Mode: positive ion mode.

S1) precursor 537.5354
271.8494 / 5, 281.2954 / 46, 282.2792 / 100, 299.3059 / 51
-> Likely N-[2-(hexadecanoylamino)ethyl]hexadecanamide, CCCCCCCCCCCCCCCC(=O)NCCNC(=O)CCCCCCCCCCCCCCC or a close isomer (C34H68N2O2, [M+H]+). (p = 0.73). Eluted at 18.3 min.
Annotated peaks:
299.3059 C18H39N2O+
282.2792 C18H36NO+
281.2954 C18H37N2+
Chance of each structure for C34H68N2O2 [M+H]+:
N-[2-(hexadecanoylamino)ethyl]hexadecanamide, CCCCCCCCCCCCCCCC(=O)NCCNC(=O)CCCCCCCCCCCCCCC (73%)
2-hexyl-N-[2-(2-hexyldecanoylamino)ethyl]decanamide, CCCCCCCCC(CCCCCC)C(=O)NCCNC(=O)C(CCCCCC)CCCCCCCC (4%)
something else (23%)

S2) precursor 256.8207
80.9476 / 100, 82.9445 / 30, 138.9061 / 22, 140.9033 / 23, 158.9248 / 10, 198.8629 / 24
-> Likely inorganic or metal-containing ion. (p = 0.80). Eluted at 18.3 min.

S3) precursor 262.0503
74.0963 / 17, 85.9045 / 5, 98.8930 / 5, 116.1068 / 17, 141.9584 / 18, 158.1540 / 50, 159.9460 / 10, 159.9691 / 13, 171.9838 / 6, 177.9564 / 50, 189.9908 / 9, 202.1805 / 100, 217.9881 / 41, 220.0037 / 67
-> Precursor loses C3H6 to 220.0037. No confident formula. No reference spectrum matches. Eluted at 18.3 min.

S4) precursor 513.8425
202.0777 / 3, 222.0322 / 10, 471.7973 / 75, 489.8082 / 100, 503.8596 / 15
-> Likely inorganic or metal-containing ion. (p = 0.65). Eluted at 18.3 min.

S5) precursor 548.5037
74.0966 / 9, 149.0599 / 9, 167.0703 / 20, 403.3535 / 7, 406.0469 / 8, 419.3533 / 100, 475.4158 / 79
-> Composition C35H66NO3+; not identified further. Eluted at 18.3 min.

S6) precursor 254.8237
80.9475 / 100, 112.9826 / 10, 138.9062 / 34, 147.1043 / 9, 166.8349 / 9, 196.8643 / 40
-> Probably not a sample metabolite as such: salt cluster ion, Cl4Na5+. (p = 0.97). Eluted at 18.3 min.

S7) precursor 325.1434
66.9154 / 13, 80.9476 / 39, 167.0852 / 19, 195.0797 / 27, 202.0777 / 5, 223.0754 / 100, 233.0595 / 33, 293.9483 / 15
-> Best ion formula, uncertain: C20H21O4+. (p = 0.87). Eluted at 18.3 min.
Annotated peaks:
223.0754 C15H11O2+
195.0797 C14H11O+
167.0852 C13H11+
Chance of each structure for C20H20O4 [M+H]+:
butyl 2-(11-oxo-6H-benzo[c][1]benzoxepin-2-yl)acetate, CCCCOC(=O)Cc1ccc2c(c1)C(=O)c1ccccc1CO2 (11%)
something else (89%)

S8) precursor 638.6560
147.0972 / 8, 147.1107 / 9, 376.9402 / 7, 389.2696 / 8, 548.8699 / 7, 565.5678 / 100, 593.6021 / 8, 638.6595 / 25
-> Likely inorganic or metal-containing ion. (p = 0.80). Eluted at 18.3 min.

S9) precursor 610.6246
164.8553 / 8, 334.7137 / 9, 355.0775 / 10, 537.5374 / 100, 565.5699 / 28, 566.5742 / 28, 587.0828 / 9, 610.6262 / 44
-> Likely inorganic or metal-containing ion. (p = 0.80). Eluted at 18.3 min.

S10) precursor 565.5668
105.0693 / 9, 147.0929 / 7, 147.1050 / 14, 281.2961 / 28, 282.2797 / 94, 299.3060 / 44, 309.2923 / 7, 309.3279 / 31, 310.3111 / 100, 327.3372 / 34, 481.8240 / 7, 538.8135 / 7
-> Composition C36H73N2O2+; not identified further. Eluted at 18.3 min.

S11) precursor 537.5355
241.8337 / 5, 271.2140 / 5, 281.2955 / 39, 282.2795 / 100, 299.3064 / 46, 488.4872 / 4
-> Likely N-[2-(hexadecanoylamino)ethyl]hexadecanamide, CCCCCCCCCCCCCCCC(=O)NCCNC(=O)CCCCCCCCCCCCCCC or a close isomer (C34H68N2O2, [M+H]+). Class: Fatty Acyls. (p = 0.72). Eluted at 18.3 min.
Annotated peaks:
282.2795 C18H36NO+
281.2955 C18H37N2+
Chance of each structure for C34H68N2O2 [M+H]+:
N-[2-(hexadecanoylamino)ethyl]hexadecanamide, CCCCCCCCCCCCCCCC(=O)NCCNC(=O)CCCCCCCCCCCCCCC (72%)
2-hexyl-N-[2-(2-hexyldecanoylamino)ethyl]decanamide, CCCCCCCCC(CCCCCC)C(=O)NCCNC(=O)C(CCCCCC)CCCCCCCC (4%)
something else (24%)

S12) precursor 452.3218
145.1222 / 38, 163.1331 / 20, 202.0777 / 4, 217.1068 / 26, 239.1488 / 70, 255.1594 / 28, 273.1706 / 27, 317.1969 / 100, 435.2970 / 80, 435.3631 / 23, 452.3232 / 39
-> Best ion formula, uncertain: C22H46NO8+. Eluted at 18.3 min.

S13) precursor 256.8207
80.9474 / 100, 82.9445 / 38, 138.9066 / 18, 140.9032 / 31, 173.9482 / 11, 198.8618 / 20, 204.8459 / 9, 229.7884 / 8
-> Likely inorganic or metal-containing ion. (p = 0.80). Eluted at 18.3 min.

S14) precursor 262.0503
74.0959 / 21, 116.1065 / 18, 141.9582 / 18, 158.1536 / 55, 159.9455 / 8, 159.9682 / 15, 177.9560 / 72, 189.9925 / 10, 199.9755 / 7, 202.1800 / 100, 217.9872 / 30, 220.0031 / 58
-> Precursor loses C3H6 to 220.0031. No confident formula. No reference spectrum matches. Eluted at 18.3 min.

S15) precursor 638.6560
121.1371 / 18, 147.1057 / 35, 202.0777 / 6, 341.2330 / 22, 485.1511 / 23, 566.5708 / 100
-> Likely inorganic or metal-containing ion. A better scan would help confirm this. (p = 0.78). Eluted at 18.3 min.

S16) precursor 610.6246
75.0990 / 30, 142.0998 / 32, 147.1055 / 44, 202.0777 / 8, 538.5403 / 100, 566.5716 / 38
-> Likely inorganic or metal-containing ion. A better scan would help confirm this. (p = 0.78). Eluted at 18.3 min.

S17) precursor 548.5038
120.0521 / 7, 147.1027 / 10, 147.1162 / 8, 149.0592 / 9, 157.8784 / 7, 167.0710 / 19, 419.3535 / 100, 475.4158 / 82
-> Composition C35H66NO3+; not identified further. A better scan would help confirm this. Eluted at 18.3 min.

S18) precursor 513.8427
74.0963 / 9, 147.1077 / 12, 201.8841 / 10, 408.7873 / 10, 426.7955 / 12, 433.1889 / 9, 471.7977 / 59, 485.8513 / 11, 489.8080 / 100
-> Likely inorganic or metal-containing ion. (p = 0.80). Eluted at 18.3 min.

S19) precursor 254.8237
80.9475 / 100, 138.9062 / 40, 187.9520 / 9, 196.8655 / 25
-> Likely inorganic or metal-containing ion. (p = 0.80). Eluted at 18.3 min.

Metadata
Instrument: Orbitrap ID-X
Run type: pooled QC
Method: reverse phase, positive mode, MS/MS without DDA, Orbitrap ID-X
Project: Komagataella phaffii lipids RP IDX
Repository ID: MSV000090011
